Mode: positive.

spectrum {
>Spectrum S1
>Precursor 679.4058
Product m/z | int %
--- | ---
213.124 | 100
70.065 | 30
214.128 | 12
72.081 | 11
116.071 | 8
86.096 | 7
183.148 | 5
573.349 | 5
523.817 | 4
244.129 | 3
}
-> Low-mass fragments fit 116.071 C5H10NO2+, 86.096 C5H12N+, 72.081 C4H10N+, 70.065 C4H8N+. Possible markers: 70.065 (proline immonium). It comes off at 579 s.

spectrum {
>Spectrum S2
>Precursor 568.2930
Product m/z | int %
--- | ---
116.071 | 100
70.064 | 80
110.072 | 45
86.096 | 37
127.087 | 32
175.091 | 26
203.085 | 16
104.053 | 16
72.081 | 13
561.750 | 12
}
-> Tentative composition C25H42N7O6S+. The call may need more than this one scan. Estimated probability 0.54. It comes off at 579 s.
Assigned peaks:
203.085 = C8H15N2O2S+
175.091 = C7H15N2OS+
127.087 = C6H11N2O+
116.071 = C5H10NO2+
110.072 = C5H8N3+
104.053 = C4H10NS+
86.096 = C5H12N+
72.081 = C4H10N+
70.064 = C4H8N+

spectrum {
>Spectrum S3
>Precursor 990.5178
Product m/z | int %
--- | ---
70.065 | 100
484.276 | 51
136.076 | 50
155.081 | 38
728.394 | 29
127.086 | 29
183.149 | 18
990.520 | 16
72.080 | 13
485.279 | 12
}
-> Low-mass fragments fit 136.076 C8H10NO+, 127.086 C6H11N2O+, 72.080 C4H10N+, 70.065 C4H8N+. Possible markers: 136.076 (tyrosine immonium), 70.065 (proline immonium). It comes off at 579 s.

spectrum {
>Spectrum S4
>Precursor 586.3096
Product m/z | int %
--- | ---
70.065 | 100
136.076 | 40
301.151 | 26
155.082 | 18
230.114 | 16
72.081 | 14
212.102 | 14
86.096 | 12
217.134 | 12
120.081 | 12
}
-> Low-mass fragments fit 136.076 C8H10NO+, 120.081 C8H10N+, 86.096 C5H12N+, 72.081 C4H10N+, 70.065 C4H8N+. Possible markers: 136.076 (tyrosine immonium), 70.065 (proline immonium). It comes off at 579 s.

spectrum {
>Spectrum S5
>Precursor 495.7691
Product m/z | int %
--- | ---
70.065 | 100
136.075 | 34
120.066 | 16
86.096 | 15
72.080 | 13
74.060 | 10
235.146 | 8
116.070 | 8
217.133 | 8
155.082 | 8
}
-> Low-mass fragments fit 155.082 C7H11N2O2+, 120.066 C4H10NO3+, 74.060 C3H8NO+, 70.065 C4H8N+. Possible markers: 70.065 (proline immonium). It comes off at 580 s.

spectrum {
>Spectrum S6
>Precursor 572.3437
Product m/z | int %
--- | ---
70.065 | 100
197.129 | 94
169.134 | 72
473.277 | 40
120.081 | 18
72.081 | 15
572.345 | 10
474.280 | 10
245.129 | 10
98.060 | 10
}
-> [M+H]+ of C30H45N5O6; a weak lead is CC(C)CC(NC(=O)C(Cc1ccccc1)NC(=O)C1CCCN1C(=O)C1CCCN1C(=O)C(N)C(C)C)C(=O)O or something close to it. Class: Polypeptides. Estimated probability 0.61. It comes off at 581 s.
Assigned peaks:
572.345 = precursor
473.277 = C25H37N4O5+
245.129 = C14H17N2O2+
197.129 = C10H17N2O2+
169.134 = C9H17N2O+
120.081 = C8H10N+
98.060 = C5H8NO+
72.081 = C4H10N+
70.065 = C4H8N+
Possible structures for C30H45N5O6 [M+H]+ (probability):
CC(C)CC(NC(=O)C(Cc1ccccc1)NC(=O)C1CCCN1C(=O)C1CCCN1C(=O)C(N)C(C)C)C(=O)O: 61%
not listed: 39%

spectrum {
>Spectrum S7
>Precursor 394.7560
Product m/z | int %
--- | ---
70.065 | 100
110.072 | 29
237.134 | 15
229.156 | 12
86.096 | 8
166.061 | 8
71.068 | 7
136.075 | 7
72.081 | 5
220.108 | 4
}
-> Low-mass fragments fit 86.096 C5H12N+, 70.065 C4H8N+. Possible markers: 70.065 (proline immonium). It comes off at 581 s.

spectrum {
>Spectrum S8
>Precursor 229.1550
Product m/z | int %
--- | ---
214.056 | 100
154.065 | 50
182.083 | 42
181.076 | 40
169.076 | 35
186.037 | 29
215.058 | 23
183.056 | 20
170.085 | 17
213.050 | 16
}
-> Not annotated. It comes off at 582 s.

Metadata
Species: Pseudomonas aeruginosa
Mass spectrometer: timsTOF Pro
Extract: methanol
Strain: isolate CH4528
Medium: LB medium
Material: bacterial cell pellet
Method: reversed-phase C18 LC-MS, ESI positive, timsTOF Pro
Time: grown to OD600 about 2
Dataset: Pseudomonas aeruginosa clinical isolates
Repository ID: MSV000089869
